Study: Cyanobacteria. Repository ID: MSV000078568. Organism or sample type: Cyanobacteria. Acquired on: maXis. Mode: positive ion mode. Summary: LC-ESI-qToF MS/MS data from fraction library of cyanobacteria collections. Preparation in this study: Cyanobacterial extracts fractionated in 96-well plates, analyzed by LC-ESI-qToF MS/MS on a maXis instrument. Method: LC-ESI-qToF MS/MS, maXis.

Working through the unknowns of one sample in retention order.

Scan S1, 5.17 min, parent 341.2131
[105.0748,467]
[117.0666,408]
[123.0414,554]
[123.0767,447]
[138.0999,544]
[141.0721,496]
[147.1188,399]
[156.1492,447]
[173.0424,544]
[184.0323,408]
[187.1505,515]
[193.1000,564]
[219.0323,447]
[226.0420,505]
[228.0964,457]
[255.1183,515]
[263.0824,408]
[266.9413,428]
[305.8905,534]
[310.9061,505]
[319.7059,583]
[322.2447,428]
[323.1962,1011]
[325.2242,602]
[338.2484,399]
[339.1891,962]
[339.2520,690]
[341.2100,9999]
Best ion formula, uncertain: C22H29O3+. This scan alone may not settle the call.

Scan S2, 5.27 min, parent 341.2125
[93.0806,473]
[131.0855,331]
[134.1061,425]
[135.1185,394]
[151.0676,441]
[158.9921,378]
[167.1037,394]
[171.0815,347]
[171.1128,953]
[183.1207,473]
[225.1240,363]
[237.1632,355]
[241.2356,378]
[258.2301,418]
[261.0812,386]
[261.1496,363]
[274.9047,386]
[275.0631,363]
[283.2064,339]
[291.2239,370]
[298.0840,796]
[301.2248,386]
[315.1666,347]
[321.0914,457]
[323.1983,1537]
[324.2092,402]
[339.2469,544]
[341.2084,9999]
Best ion formula, uncertain: C22H29O3+. This scan alone may not settle the call.

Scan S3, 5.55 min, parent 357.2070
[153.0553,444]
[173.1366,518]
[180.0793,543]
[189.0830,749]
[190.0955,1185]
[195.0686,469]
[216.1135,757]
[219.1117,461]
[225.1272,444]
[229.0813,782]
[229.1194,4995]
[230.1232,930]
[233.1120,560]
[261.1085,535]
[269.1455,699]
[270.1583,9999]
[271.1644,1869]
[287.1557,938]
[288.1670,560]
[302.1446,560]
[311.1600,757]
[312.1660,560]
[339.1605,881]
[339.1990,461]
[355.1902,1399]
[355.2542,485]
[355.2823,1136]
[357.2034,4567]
Best ion formula, uncertain: C20H30NaO4+. Another ion of the same compound would help confirm this. (p = 0.57).
Annotated peaks: 153.0553: C8H9O3+; 225.1272: C14H18NaO+; 229.0813: C12H14NaO3+; 229.1194: C13H18NaO2+; 233.1120: C12H18NaO3+; 261.1085: C13H18NaO4+; 311.1600: C18H24NaO3+; 357.2034: C20H30NaO4+ (precursor)

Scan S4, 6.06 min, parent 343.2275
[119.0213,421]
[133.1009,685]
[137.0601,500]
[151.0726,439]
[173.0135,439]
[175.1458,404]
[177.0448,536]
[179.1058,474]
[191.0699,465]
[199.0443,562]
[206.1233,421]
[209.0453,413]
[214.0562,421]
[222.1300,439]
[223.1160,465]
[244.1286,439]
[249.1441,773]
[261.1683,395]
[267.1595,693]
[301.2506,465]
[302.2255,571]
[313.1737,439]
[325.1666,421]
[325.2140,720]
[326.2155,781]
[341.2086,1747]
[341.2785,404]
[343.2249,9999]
Best ion formula, uncertain: C20H32NaO3+. This scan alone may not settle the call.

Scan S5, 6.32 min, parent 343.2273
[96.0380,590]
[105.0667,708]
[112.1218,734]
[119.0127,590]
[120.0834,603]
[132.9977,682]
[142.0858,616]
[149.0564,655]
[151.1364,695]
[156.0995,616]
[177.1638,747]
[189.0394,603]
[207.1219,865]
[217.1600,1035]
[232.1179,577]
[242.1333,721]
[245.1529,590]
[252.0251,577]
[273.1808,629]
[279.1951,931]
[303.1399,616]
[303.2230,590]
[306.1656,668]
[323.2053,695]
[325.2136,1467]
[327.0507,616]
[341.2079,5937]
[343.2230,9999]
Best ion formula, uncertain: C20H32NaO3+. Another ion of the same compound would help confirm this.

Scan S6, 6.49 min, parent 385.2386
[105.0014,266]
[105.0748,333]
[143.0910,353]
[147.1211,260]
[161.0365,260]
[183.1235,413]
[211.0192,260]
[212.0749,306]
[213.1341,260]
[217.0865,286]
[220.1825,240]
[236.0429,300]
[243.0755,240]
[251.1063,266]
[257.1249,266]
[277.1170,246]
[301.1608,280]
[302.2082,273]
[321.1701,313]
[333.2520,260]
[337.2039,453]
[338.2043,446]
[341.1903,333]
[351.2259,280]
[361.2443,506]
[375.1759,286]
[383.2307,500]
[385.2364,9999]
Best ion formula, uncertain: C22H34NaO4+. This scan alone may not settle the call.

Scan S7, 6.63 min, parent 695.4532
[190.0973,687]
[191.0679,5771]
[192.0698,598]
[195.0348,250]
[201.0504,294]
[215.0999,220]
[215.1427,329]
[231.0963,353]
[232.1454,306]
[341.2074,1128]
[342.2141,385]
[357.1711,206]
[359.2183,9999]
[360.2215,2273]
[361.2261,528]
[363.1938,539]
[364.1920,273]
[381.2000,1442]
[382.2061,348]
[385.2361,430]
Best ion formula, uncertain: C40H64NaO8+. This scan alone may not settle the call. (p = 0.73).
Annotated peaks: 191.0679: C9H12NaO3+; 381.2000: C22H30NaO4+

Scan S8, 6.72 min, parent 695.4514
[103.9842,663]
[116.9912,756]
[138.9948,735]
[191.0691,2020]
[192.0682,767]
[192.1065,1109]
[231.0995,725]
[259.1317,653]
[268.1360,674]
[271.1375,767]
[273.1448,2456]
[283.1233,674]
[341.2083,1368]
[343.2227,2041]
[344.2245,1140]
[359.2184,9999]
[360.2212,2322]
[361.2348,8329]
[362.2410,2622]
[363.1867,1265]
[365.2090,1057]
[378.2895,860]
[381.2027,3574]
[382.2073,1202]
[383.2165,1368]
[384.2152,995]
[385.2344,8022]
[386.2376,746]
Best ion formula, uncertain: C40H64NaO8+. This scan alone may not settle the call. (p = 0.77).
Annotated peaks: 271.1375: C10H23O8+; 273.1448: C15H22NaO3+; 383.2165: C22H32NaO4+

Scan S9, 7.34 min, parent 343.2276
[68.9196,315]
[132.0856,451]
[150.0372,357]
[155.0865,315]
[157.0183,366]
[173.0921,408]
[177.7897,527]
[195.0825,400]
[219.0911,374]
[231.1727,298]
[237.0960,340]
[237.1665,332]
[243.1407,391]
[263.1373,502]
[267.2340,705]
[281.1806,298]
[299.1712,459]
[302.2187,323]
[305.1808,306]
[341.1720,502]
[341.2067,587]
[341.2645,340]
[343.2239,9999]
Best ion formula, uncertain: C22H31O3+. This scan alone may not settle the call.

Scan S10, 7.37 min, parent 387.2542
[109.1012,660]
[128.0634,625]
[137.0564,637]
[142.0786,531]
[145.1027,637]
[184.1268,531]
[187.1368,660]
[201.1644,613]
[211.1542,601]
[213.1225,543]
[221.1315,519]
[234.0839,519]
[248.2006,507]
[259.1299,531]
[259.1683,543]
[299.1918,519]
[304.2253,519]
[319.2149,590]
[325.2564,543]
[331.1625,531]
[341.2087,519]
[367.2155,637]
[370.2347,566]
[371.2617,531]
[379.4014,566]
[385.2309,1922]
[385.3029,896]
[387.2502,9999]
Best ion formula, uncertain: C22H36NaO4+. Another ion of the same compound would help confirm this.

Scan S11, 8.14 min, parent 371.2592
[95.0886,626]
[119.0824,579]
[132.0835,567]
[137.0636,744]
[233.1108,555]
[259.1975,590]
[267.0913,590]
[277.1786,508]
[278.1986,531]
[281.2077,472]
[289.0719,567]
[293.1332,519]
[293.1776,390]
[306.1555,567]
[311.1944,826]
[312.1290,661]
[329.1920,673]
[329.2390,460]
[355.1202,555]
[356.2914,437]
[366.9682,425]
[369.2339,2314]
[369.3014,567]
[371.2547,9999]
Best ion formula, uncertain: C24H35O3+. This scan alone may not settle the call.

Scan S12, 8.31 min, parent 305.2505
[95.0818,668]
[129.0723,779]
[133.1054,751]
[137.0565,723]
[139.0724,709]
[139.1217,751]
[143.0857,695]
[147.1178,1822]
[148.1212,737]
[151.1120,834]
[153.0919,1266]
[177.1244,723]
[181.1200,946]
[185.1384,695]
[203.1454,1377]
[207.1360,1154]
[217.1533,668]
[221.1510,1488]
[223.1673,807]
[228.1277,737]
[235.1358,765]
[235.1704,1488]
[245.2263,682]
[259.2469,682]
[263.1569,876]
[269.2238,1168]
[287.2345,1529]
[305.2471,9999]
Best ion formula, uncertain: C20H33O2+.

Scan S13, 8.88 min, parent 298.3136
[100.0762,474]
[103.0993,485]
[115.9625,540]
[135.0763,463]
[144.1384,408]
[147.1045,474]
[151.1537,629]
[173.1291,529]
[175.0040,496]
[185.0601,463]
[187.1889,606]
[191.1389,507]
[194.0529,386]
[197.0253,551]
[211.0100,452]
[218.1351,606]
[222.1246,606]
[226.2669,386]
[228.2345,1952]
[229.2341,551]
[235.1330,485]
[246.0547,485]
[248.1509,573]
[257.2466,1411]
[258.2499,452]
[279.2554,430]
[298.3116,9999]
Best ion formula, uncertain: C19H40NO+. This scan alone may not settle the call.

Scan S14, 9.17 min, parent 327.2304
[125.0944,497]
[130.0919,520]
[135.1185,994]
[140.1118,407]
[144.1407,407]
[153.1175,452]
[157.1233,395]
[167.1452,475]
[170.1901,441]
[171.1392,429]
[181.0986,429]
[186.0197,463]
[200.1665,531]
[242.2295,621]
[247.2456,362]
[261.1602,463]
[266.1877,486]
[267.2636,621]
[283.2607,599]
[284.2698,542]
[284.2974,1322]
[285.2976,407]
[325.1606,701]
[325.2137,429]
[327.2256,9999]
Ion formula C20H32NaO2+; adduct and structure open. Another ion of the same compound would help confirm this.

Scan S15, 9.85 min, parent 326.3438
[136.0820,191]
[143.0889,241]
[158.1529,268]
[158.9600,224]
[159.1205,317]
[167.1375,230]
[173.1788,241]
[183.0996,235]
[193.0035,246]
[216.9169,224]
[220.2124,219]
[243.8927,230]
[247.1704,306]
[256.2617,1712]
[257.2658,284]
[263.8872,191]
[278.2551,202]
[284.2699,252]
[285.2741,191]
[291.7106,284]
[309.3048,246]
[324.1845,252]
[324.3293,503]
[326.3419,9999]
Best ion formula, uncertain: C21H44NO+. This scan alone may not settle the call.

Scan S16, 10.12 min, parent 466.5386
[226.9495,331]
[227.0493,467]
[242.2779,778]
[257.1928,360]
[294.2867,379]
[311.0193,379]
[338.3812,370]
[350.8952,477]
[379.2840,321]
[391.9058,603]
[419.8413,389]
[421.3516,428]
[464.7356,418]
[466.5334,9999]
Best ion formula, uncertain: C32H68N+. This scan alone may not settle the call.

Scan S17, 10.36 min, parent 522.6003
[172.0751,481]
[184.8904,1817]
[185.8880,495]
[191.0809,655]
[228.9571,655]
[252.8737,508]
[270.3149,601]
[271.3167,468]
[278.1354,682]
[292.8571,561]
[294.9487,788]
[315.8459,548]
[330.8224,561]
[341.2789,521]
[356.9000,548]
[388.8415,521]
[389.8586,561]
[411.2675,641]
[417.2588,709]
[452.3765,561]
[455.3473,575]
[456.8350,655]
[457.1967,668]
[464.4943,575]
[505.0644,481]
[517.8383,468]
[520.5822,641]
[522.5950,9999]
Best ion formula, uncertain: C36H76N+. This scan alone may not settle the call.

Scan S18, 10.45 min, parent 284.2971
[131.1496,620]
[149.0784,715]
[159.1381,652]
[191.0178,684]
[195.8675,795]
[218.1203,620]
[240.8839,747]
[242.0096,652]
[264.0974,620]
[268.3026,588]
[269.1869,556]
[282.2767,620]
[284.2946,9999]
Best ion formula, uncertain: C18H38NO+. This scan alone may not settle the call.

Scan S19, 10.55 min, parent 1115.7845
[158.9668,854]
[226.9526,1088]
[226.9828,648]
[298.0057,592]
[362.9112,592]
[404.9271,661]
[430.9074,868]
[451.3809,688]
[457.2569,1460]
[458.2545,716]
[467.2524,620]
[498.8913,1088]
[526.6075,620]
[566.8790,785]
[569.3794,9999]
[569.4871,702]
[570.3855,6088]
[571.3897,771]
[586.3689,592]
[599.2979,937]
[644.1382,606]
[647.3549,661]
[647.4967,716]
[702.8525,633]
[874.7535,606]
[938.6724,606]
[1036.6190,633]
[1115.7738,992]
Best ion formula, uncertain: C66H108NaO12+. Another ion of the same compound would help confirm this. Some main peaks are unassigned, so the spectrum may be mixed.
